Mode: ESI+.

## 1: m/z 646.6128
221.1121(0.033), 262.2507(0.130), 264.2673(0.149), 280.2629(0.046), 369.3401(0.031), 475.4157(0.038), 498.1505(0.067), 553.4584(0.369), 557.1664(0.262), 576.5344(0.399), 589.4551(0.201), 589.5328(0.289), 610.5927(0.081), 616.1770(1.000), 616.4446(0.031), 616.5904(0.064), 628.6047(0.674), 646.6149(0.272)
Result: Ion formula C42H80NO3+; adduct and structure open. A better scan would help confirm this. Much of the strong signal is not assigned to this ion. RT = 8.2 min

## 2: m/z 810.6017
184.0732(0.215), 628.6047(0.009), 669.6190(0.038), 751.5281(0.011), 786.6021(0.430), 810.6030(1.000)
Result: Tentative composition C46H85NO8P+. RT = 8.2 min

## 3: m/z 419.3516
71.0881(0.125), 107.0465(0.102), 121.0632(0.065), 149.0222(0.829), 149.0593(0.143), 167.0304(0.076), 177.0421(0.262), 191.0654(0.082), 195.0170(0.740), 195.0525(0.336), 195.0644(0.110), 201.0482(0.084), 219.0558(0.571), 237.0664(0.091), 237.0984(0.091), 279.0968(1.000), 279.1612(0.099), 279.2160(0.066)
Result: Ion formula C27H47O3+; adduct and structure open. Possibly formed in the source. Much of the strong signal is not assigned to this ion. RT = 8.2 min

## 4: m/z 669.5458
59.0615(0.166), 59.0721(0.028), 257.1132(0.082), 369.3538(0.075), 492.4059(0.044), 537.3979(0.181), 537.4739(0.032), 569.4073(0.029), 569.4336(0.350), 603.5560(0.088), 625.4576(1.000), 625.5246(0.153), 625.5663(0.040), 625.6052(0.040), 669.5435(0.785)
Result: Tentative composition C41H74NaO5+. A better scan would help confirm this. Much of the strong signal is not assigned to this ion. RT = 8.3 min

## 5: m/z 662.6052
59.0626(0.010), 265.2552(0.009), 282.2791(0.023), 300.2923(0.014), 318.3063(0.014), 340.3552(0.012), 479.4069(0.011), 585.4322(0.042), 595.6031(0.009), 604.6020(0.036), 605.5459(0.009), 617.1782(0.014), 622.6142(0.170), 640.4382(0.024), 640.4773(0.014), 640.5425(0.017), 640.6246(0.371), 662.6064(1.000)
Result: Reads as inorganic or metal-containing ion. RT = 8.3 min

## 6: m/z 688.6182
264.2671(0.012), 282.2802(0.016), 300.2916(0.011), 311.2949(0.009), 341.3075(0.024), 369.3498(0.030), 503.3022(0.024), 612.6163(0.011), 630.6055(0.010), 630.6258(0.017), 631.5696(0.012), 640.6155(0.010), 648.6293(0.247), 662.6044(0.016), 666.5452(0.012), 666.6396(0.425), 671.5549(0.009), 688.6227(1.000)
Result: Ion formula C42H83NNaO4+; adduct and structure open. Another ion of the same compound would help confirm this. RT = 8.3 min

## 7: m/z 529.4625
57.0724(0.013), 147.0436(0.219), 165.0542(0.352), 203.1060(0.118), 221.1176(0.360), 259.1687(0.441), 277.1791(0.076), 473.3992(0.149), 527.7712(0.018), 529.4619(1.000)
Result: [M+H]+ of C35H60O3; a weak lead is CCCCCCCCCCCCCCCCCCOC(=O)C=Cc1cc(C(C)(C)C)c(O)c(C(C)(C)C)c1 or something close to it. Class: Fatty Acyls. RT = 8.4 min.
Structure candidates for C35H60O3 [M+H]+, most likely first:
  CCCCCCCCCCCCCCCCCCOC(=O)C=Cc1cc(C(C)(C)C)c(O)c(C(C)(C)C)c1 0.69
  not listed 0.31
Peak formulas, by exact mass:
  m/z 147.0436 C9H7O2+
  m/z 165.0542 C9H9O3+
  m/z 203.1060 C13H15O2+
  m/z 221.1176 C13H17O3+
  m/z 259.1687 C17H23O2+
  m/z 277.1791 C17H25O3+
  m/z 473.3992 C31H53O3+ (C4H8 lost)
  m/z 529.4619 C35H61O3+ (precursor)

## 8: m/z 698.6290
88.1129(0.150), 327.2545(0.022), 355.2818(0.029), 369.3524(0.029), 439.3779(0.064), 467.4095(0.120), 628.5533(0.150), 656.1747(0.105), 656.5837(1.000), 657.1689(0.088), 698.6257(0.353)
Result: Tentative composition C42H84NO6+. RT = 8.4 min.
Peak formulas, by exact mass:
  m/z 439.3779 C27H51O4+
  m/z 467.4095 C29H55O4+
  m/z 628.5533 C37H74NO6+ (C5H10 lost)
  m/z 656.5837 C39H78NO6+ (C3H6 lost)
  m/z 698.6257 C42H84NO6+ (precursor)

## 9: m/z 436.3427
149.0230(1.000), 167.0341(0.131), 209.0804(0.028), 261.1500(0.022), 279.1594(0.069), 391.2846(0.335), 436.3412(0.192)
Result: C26H46NO4+; most likely C26H42O4 as [M+NH4]+. No structure assigned. Class: Benzene and substituted derivatives. A better scan would help confirm this. RT = 8.4 min.
Peak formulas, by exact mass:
  m/z 149.0230 C8H5O3+
  m/z 167.0341 C8H7O4+
  m/z 279.1594 C16H23O4+ (C10H23N lost)
  m/z 391.2846 C24H39O4+ (C2H7N lost)
  m/z 436.3412 C26H46NO4+ (precursor)

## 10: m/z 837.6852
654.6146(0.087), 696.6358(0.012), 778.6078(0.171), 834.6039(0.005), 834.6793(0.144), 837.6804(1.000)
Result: C47H95N2NaO6P+; most likely C47H95N2O6P as [M+Na]+. No structure assigned. RT = 8.4 min.
Peak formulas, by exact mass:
  m/z 696.6358 C41H88NNaO3P+ (C6H7NO3 lost)
  m/z 778.6078 C44H86NNaO6P+ (C3H9N lost)
  m/z 837.6804 C47H95N2NaO6P+ (precursor)

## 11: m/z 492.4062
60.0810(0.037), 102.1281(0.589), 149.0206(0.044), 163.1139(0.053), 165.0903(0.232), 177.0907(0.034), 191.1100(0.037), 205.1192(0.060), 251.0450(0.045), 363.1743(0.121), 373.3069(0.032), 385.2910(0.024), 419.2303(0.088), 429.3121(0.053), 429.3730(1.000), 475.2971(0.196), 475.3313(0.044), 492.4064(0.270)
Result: Tentative composition C30H54NO4+. A better scan would help confirm this. RT = 8.5 min.
Peak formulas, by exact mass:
  m/z 102.1281 C6H16N+
  m/z 165.0903 C10H13O2+
  m/z 429.3730 C29H49O2+ (CH5NO2 lost)
  m/z 492.4064 C30H54NO4+ (precursor)

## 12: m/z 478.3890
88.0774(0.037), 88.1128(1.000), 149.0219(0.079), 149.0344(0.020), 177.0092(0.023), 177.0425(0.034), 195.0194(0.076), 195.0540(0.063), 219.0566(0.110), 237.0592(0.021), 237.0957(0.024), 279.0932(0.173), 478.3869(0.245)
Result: Tentative composition C29H52NO4+. Class: Steroids and steroid derivatives. A better scan would help confirm this. RT = 8.5 min.
Peak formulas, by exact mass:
  m/z 88.1128 C5H14N+
  m/z 478.3869 C29H52NO4+ (precursor)

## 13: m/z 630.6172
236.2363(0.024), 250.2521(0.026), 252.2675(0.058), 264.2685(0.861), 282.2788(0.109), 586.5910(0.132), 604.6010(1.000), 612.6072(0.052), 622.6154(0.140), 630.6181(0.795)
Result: Ion formula C42H80NO2+; adduct and structure open. Class: Sphingolipids. A better scan would help confirm this. RT = 8.5 min.
Peak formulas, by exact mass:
  m/z 252.2675 C17H34N+
  m/z 264.2685 C18H34N+
  m/z 282.2788 C18H36NO+
  m/z 586.5910 C40H76NO+ (C2H4O lost)
  m/z 604.6010 C40H78NO2+ (C2H2 lost)
  m/z 612.6072 C42H78NO+ (H2O lost)
  m/z 630.6181 C42H80NO2+ (precursor)

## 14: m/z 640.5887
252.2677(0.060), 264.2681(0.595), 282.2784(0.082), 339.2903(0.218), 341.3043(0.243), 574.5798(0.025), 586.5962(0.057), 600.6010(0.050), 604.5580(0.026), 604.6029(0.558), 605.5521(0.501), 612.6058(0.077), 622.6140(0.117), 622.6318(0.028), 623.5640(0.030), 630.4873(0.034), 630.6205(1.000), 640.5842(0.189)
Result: Ion formula C39H78NO5+; adduct and structure open. RT = 8.5 min

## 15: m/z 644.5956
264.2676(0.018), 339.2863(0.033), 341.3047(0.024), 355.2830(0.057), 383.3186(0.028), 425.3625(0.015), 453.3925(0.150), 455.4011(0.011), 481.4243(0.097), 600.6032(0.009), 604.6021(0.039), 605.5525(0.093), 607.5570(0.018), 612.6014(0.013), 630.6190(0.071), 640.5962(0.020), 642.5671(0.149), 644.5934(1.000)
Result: Tentative composition C40H79NNaO3+. A better scan would help confirm this. RT = 8.5 min

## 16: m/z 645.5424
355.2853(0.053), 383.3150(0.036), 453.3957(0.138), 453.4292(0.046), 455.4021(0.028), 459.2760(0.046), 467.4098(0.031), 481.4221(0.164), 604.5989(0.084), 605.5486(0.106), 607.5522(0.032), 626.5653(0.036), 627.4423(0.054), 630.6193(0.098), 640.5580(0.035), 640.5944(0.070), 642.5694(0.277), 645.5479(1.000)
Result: Ion formula C39H74NaO5+; adduct and structure open. A better scan would help confirm this. RT = 8.5 min

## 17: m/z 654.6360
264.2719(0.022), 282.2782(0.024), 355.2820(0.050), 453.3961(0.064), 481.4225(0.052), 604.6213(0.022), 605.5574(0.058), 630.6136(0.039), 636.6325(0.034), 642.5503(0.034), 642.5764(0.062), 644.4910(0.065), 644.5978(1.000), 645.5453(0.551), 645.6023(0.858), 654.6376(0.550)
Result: Reads as inorganic or metal-containing ion. RT = 8.6 min

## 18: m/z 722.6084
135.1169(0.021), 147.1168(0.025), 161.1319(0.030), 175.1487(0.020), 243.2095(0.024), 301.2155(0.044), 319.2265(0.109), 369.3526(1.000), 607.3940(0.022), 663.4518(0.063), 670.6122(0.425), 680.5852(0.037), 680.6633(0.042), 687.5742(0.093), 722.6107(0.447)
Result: Probably CE 20:4;O2, C47H76O4, as [M+NH4]+. RT = 8.6 min.
Peak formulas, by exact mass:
  m/z 301.2155 C20H29O2+
  m/z 319.2265 C20H31O3+
  m/z 369.3526 C27H45+
  m/z 687.5742 C47H75O3+ (H2O + NH3 lost)
  m/z 722.6107 C47H80NO4+ (precursor)

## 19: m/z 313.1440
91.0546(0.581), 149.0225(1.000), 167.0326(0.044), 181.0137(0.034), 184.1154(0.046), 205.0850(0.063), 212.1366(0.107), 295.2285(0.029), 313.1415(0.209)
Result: Likely Benzyl butyl phthalate, CCCCOC(=O)c1ccccc1C(=O)OCc1ccccc1 or a close isomer (C19H20O4, [M+H]+). Class: Benzene and substituted derivatives. RT = 8.6 min.
Structure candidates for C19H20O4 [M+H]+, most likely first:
  Benzyl butyl phthalate, CCCCOC(=O)c1ccccc1C(=O)OCc1ccccc1 0.44
  not listed 0.56
Peak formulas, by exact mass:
  m/z 91.0546 C7H7+
  m/z 149.0225 C8H5O3+ (C11H16O lost)
  m/z 167.0326 C8H7O4+ (C11H14 lost)
  m/z 205.0850 C12H13O3+ (C7H8O lost)
  m/z 313.1415 C19H21O4+ (precursor)

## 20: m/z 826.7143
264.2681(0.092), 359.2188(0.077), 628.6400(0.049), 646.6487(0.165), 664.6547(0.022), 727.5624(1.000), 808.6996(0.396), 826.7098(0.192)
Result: Tentative composition C49H96NO8+. Much of the strong signal is not assigned to this ion. RT = 8.6 min

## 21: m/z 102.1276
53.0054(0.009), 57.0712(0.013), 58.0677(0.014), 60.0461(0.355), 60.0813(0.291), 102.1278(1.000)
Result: Tentative composition C6H16N+. RT = 8.6 min

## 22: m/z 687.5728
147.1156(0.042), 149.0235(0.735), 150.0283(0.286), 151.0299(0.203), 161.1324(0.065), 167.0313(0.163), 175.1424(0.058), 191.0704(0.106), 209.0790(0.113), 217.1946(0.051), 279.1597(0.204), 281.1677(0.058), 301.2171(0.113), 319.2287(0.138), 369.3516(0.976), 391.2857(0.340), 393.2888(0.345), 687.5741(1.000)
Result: C47H75O3+; most likely C47H74O3 as [M+H]+. No structure assigned. Class: Steroids and steroid derivatives. RT = 8.6 min.
Structure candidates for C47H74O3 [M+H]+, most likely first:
  CCC(CCCC(CC)C(=O)CC(=O)OC1CCC2(C)C(=CCC3C2CCC2(C)C(C(C)CCCC(C)C)CCC32)C1)CCc1ccccc1 0.14
  CCC=CCC=CCC=CCC=CCC=CCC(CC(=O)O)OC1CCC2(C)C(=CCC3C2CCC2(C)C(C(C)CCCC(C)C)CCC32)C1 0.04
  not listed 0.82
Peak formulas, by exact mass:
  m/z 147.1156 C11H15+
  m/z 149.0235 C8H5O3+
  m/z 161.1324 C12H17+
  m/z 191.0704 C11H11O3+
  m/z 217.1946 C16H25+
  m/z 301.2171 C20H29O2+
  m/z 319.2287 C20H31O3+
  m/z 369.3516 C27H45+
  m/z 687.5741 C47H75O3+ (precursor)

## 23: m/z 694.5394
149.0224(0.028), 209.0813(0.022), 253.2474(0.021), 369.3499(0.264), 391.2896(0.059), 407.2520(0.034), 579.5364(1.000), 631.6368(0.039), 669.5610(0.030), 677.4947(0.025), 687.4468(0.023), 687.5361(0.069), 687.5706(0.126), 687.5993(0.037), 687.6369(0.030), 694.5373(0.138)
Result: Ion formula C37H77NO8P+; adduct and structure open. RT = 8.6 min

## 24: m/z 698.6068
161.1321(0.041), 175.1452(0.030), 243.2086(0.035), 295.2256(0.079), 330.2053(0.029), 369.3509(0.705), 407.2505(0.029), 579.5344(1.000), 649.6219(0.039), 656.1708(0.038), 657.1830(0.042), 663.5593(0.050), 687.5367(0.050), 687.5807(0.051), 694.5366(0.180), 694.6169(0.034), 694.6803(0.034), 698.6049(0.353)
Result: C45H80NO4+; most likely C45H76O4 as [M+NH4]+. No structure assigned. Class: Steroids and steroid derivatives. A better scan would help confirm this. RT = 8.6 min.
Peak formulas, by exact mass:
  m/z 161.1321 C12H17+
  m/z 295.2256 C18H31O3+
  m/z 369.3509 C27H45+
  m/z 579.5344 C37H71O4+ (C8H9N lost)
  m/z 698.6049 C45H80NO4+ (precursor)

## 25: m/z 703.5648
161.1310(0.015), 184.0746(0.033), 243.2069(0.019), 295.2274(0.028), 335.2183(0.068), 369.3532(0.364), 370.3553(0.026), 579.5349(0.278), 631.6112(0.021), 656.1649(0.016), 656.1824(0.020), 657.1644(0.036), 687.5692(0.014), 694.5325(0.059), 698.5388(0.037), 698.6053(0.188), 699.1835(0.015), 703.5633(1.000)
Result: Tentative composition C45H76NaO4+. RT = 8.6 min.
Peak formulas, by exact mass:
  m/z 295.2274 C18H31O3+
  m/z 335.2183 C18H32NaO4+
  m/z 369.3532 C27H45+
  m/z 703.5633 C45H76NaO4+ (precursor)

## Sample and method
Organism: Mus musculus
Preparation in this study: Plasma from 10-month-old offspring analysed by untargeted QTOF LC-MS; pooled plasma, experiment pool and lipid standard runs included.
This injection: time: 10 months; treatment: maternal Western diet plus BPA; material: plasma
Title: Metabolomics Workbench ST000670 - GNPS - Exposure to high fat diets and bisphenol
